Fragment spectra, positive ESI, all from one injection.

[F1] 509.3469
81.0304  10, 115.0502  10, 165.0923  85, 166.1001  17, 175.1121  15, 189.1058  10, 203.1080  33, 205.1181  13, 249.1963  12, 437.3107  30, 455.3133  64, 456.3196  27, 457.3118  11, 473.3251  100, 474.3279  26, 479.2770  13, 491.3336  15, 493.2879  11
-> The ion is C29H49O7+. RT = 288 s

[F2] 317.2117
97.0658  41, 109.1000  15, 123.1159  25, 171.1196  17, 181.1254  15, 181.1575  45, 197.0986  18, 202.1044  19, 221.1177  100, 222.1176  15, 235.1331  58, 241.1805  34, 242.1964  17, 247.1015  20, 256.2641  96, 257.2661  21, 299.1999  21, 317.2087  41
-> The ion is C20H29O3+. This scan alone may not settle the call. RT = 311 s

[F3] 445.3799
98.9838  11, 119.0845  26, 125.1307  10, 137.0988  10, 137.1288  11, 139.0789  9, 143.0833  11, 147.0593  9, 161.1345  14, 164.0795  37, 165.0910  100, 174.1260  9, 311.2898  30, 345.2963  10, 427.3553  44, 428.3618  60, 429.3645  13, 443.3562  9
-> By mass alone: 119.0845 C9H11+. RT = 483 s

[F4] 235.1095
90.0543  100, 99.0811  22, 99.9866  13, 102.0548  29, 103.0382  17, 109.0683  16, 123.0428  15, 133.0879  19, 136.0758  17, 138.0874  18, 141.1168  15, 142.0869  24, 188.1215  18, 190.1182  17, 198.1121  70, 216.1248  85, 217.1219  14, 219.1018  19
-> By mass alone: 103.0382 C4H7O3+, 102.0548 C4H8NO2+, 90.0543 C3H8NO2+. RT = 115 s

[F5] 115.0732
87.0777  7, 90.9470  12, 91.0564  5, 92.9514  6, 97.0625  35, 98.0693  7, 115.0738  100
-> Neutral losses: H2O to 97.0625, CO to 87.0777. RT = 70 s

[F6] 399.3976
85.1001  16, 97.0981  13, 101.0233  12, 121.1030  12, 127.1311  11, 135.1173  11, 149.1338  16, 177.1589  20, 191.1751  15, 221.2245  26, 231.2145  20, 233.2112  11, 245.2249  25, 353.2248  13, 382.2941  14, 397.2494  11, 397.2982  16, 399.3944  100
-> Best ion formula, uncertain: C29H51+. RT = 630 s

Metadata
Source: Homo sapiens
Instrument: maXis
Study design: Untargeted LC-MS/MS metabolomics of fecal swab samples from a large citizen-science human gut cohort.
Material: feces
Extract: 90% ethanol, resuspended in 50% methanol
Clinical group: unhealthy (not otherwise specified)
Project: AmericanGut3K dataset
